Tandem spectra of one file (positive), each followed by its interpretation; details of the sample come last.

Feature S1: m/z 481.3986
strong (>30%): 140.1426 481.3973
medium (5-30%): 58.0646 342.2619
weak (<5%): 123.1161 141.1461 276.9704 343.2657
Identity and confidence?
Ion C28H53N2O4+, likely [M+H]+ of C28H52N2O4; structure open. Likely class: Fatty Acyls. Observed at 305 s.
Assigned peaks: 481.3973: precursor; 342.2619: C19H36NO4+; 140.1426: C9H18N+; 123.1161: C9H15+; 58.0646: C3H8N+
Structure candidates for C28H52N2O4 [M+H]+, most likely first: Bis(2,2,6,6-tetramethyl-4-piperidyl)sebacate, CC1(C)CC(OC(=O)CCCCCCCCC(=O)OC2CC(C)(C)NC(C)(C)C2)CC(C)(C)N1: 0.30; CCCCCCCC(C(=O)OC1CC(C)(C)NC(C)(C)C1)C(=O)OC1CC(C)(C)NC(C)(C)C1: 0.04; something else: 0.66

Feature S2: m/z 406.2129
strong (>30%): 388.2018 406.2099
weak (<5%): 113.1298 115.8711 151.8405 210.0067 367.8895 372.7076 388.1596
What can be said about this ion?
Tentatively halichlorine, CC1C=CC(O)C=C(Cl)CCOC(=O)C2=CCC3CCCC4(CCCC14)N3C2 (C23H32ClNO3, [M+H]+). Observed at 280 s.
Assigned peaks: 406.2099: precursor; 388.2018: C23H31ClNO2+ (loss of H2O)
Structure candidates for C23H32ClNO3 [M+H]+, most likely first: halichlorine, CC1C=CC(O)C=C(Cl)CCOC(=O)C2=CCC3CCCC4(CCCC14)N3C2: 0.65; something else: 0.35

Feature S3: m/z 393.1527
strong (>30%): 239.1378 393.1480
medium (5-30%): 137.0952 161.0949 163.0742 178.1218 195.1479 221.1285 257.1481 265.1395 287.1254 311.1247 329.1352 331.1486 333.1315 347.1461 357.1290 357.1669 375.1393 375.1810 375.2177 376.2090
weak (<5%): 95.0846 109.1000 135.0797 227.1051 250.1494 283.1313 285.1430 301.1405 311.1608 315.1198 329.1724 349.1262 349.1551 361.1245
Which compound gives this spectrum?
Precursor loses CH4O to 361.1245, CH2O2 to 347.1461, C2H4O2 to 333.1315, CH2O2 + H2O to 329.1352. Small ions: 137.0952 C9H13O+, 135.0797 C9H11O+, 109.1000 C8H13+, 95.0846 C7H11+. Candidate ion formulas, none certain: C14H26N4O7P+, score 0.09. Observed at 283 s.

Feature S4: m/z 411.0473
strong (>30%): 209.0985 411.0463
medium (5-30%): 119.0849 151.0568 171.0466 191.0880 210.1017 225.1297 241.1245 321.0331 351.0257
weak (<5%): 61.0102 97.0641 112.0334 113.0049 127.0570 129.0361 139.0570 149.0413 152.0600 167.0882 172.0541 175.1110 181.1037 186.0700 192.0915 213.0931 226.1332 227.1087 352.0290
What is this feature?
Precursor loses C2H4O2 to 351.0257. Small ions: 119.0849 C9H11+. Candidate ion formulas, none certain: C16H20BrN4O2S+, score 0.43. Observed at 278 s.

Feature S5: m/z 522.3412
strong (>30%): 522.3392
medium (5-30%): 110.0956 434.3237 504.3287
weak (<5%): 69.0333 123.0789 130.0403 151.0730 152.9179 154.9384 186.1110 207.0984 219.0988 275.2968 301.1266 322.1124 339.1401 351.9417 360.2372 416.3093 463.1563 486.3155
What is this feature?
Tentative composition C29H48NO7+. This ion alone may not settle the call. Observed at 360 s.
Assigned peaks: 522.3392: precursor; 504.3287: C29H46NO6+ (loss of H2O); 434.3237: C26H44NO4+ (loss of C3H4O3); 301.1266: C14H21O7+; 186.1110: C9H16NO3+; 123.0789: C8H11O+; 110.0956: C7H12N+; 69.0333: C4H5O+

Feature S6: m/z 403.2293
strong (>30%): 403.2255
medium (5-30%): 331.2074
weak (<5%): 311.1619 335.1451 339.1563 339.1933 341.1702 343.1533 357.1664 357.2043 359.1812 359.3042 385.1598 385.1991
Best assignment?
Composition C18H36NaO8+; not identified further. A better scan would help confirm this. Observed at 350 s.
Assigned peaks: 403.2255: precursor; 331.2074: C15H32NaO6+ (loss of C3H4O2)

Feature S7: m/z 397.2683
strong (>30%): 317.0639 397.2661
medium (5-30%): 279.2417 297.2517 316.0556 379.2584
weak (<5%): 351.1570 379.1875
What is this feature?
Tentative composition C21H37N2O5+. A better scan would help confirm this. Observed at 315 s.

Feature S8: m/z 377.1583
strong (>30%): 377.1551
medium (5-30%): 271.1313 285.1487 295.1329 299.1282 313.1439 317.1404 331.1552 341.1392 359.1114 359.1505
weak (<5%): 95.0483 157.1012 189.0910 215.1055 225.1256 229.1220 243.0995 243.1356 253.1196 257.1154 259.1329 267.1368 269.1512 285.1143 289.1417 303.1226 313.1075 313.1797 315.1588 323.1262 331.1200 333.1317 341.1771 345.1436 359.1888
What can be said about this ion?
Composition C20H25O7+; not identified further. A better scan would help confirm this. Observed at 275 s.

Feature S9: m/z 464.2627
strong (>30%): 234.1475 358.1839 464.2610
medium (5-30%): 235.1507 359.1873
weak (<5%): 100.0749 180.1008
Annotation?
Tentative composition C25H38NO7+. Observed at 276 s.
Assigned peaks: 464.2610: precursor; 358.1839: C17H28NO7+; 234.1475: C14H20NO2+; 180.1008: C10H14NO2+; 100.0749: C5H10NO+

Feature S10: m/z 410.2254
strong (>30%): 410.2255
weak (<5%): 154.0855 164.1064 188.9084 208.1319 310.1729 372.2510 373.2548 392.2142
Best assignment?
Precursor loses H2O to 392.2142. Small ions: 164.1064 C10H14NO+, 154.0855 C8H12NO2+. Observed at 322 s.

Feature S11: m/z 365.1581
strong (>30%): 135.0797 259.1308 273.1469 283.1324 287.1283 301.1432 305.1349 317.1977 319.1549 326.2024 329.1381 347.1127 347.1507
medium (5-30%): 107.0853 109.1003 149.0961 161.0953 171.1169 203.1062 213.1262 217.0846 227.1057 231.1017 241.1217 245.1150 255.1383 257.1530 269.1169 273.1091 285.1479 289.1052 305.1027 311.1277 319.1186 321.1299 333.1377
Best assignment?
Precursor loses C6H10O5 to 203.1062. Small ions: 135.0797 C9H11O+, 109.1003 C8H13+, 107.0853 C8H11+. Observed at 277 s.

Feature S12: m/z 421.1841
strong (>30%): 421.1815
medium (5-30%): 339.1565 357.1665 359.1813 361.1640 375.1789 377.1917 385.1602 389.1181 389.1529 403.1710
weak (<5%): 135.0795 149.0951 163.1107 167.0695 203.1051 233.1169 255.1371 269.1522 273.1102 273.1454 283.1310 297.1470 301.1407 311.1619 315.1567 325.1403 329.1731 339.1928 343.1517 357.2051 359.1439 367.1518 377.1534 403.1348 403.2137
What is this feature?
Ion C22H29O8+, likely [M+H]+ of C22H28O8; structure open. Observed at 338 s.
Assigned peaks: 421.1815: precursor; 403.1710: C22H27O7+ (loss of H2O); 375.1789: C21H27O6+ (loss of CH2O2); 367.1518: C22H23O5+ (loss of 3 H2O); 357.1665: C21H25O5+ (loss of CH2O2 + H2O); 343.1517: C20H23O5+ (loss of C2H6O3); 339.1565: C21H23O4+ (loss of CH6O4); 329.1731: C20H25O4+ (loss of C2H4O4); 325.1403: C20H21O4+ (loss of C2H8O4); 315.1567: C19H23O4+; 311.1619: C20H23O3+; 301.1407: C18H21O4+; 297.1470: C19H21O3+; 283.1310: C18H19O3+; 273.1102: C16H17O4+; 269.1522: C18H21O2+; 255.1371: C17H19O2+; 203.1051: C13H15O2+; 167.0695: C9H11O3+; 163.1107: C11H15O+; 149.0951: C10H13O+; 135.0795: C9H11O+

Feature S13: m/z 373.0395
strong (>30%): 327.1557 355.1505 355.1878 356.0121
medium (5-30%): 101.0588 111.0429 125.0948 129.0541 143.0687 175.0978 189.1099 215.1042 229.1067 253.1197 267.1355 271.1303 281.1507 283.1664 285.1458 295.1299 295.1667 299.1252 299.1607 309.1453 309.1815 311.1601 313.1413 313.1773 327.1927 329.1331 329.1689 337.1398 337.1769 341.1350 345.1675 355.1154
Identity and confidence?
Precursor loses NH3 to 356.0121. Small ions: 129.0541 C6H9O3+, 111.0429 C6H7O2+, 101.0588 C5H9O2+. Observed at 333 s.

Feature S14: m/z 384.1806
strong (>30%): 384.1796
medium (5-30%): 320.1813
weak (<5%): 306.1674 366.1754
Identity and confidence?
Tentative composition C17H31NNaO5S+. This ion alone may not settle the call. Observed at 329 s.
Assigned peaks: 384.1796: precursor; 320.1813: C16H27NNaO4+ (loss of CH4OS)

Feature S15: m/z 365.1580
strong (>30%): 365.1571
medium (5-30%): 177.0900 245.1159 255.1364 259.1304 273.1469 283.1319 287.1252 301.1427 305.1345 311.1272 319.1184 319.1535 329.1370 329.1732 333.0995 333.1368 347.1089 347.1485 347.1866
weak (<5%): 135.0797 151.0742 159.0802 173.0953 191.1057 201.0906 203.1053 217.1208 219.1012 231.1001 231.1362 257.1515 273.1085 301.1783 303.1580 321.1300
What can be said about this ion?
Ion C19H25O7+, likely [M+H]+ of C19H24O7; structure open. Observed at 289 s.
Assigned peaks: 365.1571: precursor; 329.1370: C19H21O5+ (loss of 2 H2O); 321.1300: C17H21O6+ (loss of C2H4O); 303.1580: C18H23O4+ (loss of CH2O3); 287.1252: C17H19O4+ (loss of C2H6O3); 283.1319: C18H19O3+ (loss of CH6O4); 273.1469: C17H21O3+ (loss of C2H4O4); 259.1304: C16H19O3+; 257.1515: C17H21O2+; 255.1364: C17H19O2+; 245.1159: C15H17O3+; 231.1362: C15H19O2+; 231.1001: C14H15O3+; 217.1208: C14H17O2+; 203.1053: C13H15O2+; 201.0906: C13H13O2+; 191.1057: C12H15O2+; 177.0900: C11H13O2+; 173.0953: C12H13O+; 159.0802: C11H11O+; 151.0742: C9H11O2+; 135.0797: C9H11O+

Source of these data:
Source given for the study: environmental samples
MS platform: LTQ Orbitrap Elite
Material: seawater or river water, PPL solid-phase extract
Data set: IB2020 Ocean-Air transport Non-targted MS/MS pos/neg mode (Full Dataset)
